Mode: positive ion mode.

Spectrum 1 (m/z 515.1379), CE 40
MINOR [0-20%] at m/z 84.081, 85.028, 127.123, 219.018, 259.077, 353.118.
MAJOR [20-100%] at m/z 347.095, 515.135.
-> By mass alone: 127.123 C7H15N2+, 85.028 C4H5O2+, 84.081 C5H10N+. Possible markers: 84.081 (lysine or pipecolate immonium). RT 4.9 min.

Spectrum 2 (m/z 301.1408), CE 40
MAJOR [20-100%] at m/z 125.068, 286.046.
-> Composition C16H22NaO4+; not identified further. Another ion of the same compound would help confirm this. The spectrum may be mixed. RT 4.9 min.

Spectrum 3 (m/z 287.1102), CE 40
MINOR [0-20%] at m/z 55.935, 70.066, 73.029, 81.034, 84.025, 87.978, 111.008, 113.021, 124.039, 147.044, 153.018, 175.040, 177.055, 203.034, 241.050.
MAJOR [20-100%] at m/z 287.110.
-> Tentative composition C11H20NaO7+. Possibly formed in the source. RT 4.8 min.
Peak assignments: m/z 287.110 C11H20NaO7+ precursor | m/z 177.055 C10H9O3+ | m/z 147.044 C9H7O2+ | m/z 113.021 C3H6NaO3+ | m/z 111.008 C5H3O3+ | m/z 81.034 C5H5O+ | m/z 73.029 C3H5O2+

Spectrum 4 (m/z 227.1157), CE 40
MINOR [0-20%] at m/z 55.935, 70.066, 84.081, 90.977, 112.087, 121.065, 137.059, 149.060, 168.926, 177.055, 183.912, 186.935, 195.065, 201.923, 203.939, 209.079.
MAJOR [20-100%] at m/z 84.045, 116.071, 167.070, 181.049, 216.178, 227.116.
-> Likely inorganic or metal-containing ion. A better scan would help confirm this. RT 4.9 min.

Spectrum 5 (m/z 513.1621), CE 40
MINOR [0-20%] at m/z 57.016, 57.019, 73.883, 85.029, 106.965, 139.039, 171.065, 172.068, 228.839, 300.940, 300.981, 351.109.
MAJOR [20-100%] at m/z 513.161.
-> Precursor loses C6H10O5 to 351.109. By mass alone: 85.029 C4H5O2+. RT 4.8 min.

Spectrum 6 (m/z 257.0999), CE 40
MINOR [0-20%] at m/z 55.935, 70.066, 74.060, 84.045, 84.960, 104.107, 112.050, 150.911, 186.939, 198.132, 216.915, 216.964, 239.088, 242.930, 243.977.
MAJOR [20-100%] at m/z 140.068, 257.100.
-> By mass alone: 112.050 C4H6N3O+, 104.107 C5H14NO+, 84.045 C4H6NO+, 74.060 C3H8NO+, 70.066 C4H8N+. Possible markers: 70.066 (proline immonium). The spectrum may be mixed. RT 4.9 min.

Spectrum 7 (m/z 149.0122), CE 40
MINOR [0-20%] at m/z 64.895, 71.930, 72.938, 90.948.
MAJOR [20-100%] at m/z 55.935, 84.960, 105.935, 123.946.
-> Likely inorganic or metal-containing ion. RT 4.9 min.

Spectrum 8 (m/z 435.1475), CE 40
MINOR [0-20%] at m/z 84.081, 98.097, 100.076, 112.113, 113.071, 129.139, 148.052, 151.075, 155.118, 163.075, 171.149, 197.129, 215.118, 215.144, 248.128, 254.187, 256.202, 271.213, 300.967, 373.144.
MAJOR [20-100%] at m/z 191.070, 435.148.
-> By mass alone: 129.139 C7H17N2+, 113.071 C5H9N2O+, 112.113 C7H14N+, 84.081 C5H10N+. The spectrum may be mixed. RT 4.8 min.

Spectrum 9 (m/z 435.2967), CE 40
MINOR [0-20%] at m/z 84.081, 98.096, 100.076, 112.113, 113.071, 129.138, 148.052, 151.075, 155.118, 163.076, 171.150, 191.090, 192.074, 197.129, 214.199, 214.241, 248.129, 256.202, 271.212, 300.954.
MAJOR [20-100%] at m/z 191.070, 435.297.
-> By mass alone: 113.071 C5H9N2O+, 112.113 C7H14N+, 84.081 C5H10N+. Formula candidates: C23H39N4O4+ (score 0.41, explains 84%). RT 4.8 min.

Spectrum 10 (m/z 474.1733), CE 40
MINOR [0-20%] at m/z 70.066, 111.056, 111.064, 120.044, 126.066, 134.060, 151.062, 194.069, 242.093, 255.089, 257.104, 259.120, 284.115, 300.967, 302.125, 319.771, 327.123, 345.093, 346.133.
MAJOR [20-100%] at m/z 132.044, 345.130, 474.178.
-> [M+H]+ of C20H23N7O7, probably Folinic acid, Nc1nc(=O)c2c([nH]1)NCC(CNc1ccc(C(=O)NC(CCC(=O)O)C(=O)O)cc1)N2C=O. RT 4.8 min.
Candidates for C20H23N7O7 [M+H]+, with the chance of each: Folinic acid, Nc1nc(=O)c2c([nH]1)NCC(CNc1ccc(C(=O)NC(CCC(=O)O)C(=O)O)cc1)N2C=O (71%) | not listed (29%)
Peak assignments: m/z 474.178 C20H24N7O7+ precursor | m/z 345.130 C15H17N6O4+ | m/z 259.120 C13H15N4O2+ | m/z 242.093 C13H12N3O2+ | m/z 151.062 C6H7N4O+ | m/z 132.044 C8H6NO+

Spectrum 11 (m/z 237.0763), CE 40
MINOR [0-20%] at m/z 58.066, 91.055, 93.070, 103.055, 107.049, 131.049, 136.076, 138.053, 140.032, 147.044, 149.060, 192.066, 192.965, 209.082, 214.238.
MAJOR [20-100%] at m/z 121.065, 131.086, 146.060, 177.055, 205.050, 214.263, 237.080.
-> Precursor loses CO to 209.082, CH4O to 205.050, C2H4O2 to 177.055. By mass alone: 131.086 C10H11+, 121.065 C8H9O+, 103.055 C8H7+, 93.070 C7H9+, 91.055 C7H7+, 58.066 C3H8N+. Possible markers: 91.055 (benzyl or tropylium). The spectrum may be mixed. RT 4.9 min.

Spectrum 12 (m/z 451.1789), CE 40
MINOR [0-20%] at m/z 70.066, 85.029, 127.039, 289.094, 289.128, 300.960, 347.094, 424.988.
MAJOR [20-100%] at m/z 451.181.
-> Precursor loses C6H10O5 to 289.128. By mass alone: 127.039 C6H7O3+, 85.029 C4H5O2+, 70.066 C4H8N+. Possible markers: 70.066 (proline immonium). RT 4.9 min.

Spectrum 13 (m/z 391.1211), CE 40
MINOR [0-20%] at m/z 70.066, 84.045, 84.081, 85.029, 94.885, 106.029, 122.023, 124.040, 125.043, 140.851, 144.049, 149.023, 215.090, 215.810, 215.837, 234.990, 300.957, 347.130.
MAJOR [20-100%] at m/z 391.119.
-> Precursor loses C6H8O6 to 215.090. By mass alone: 124.040 C6H6NO2+, 85.029 C4H5O2+, 84.081 C5H10N+, 84.045 C4H6NO+, 70.066 C4H8N+. Possible markers: 84.081 (lysine or pipecolate immonium), 84.045 (glutamate or glutamine fragment), 70.066 (proline immonium). RT 4.9 min.

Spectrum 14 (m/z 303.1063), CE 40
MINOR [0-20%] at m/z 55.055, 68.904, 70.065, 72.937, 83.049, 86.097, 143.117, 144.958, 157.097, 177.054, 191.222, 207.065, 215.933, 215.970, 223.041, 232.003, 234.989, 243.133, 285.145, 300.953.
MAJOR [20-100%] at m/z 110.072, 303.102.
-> By mass alone: 86.097 C5H12N+, 83.049 C5H7O+, 70.065 C4H8N+, 55.055 C4H7+. Possible markers: 86.097 (leucine or isoleucine immonium), 70.065 (proline immonium). RT 4.9 min.

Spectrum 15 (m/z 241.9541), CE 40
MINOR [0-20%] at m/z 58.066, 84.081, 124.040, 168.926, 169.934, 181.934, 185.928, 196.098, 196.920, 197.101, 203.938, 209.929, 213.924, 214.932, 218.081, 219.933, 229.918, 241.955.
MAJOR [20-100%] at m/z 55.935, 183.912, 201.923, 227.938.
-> Likely inorganic or metal-containing ion. RT 4.8 min.

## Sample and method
Organism or sample type: Triticum aestivum
Mass spectrometer: Thermo Q Exactive HF-X Orbitrap
Material: grain
Extract: 80% methanol
Strain: Zhengmai 7698
Method: positive polarity, C18
Sample: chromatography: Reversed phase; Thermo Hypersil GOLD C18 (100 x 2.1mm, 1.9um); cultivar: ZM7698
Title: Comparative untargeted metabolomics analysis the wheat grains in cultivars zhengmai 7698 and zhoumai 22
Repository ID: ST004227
